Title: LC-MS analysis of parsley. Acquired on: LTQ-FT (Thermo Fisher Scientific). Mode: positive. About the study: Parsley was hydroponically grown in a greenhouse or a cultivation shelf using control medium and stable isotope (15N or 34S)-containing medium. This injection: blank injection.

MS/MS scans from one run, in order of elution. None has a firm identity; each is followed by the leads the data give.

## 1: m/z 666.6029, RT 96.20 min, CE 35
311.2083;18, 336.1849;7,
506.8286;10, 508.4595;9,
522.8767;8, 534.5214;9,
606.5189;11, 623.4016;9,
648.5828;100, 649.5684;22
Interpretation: Best ion formula, uncertain: C41H80NO5+.

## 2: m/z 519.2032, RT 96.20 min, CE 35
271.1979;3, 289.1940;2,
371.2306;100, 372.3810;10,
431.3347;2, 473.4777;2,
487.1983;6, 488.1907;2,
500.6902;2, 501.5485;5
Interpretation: Unassigned. The spectrum may be mixed.

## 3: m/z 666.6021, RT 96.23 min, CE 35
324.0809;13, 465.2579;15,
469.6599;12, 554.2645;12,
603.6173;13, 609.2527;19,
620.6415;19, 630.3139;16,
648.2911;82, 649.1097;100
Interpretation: Best ion formula, uncertain: C41H80NO5+. A better scan would help confirm this. Much of the strong signal is not assigned to this ion.
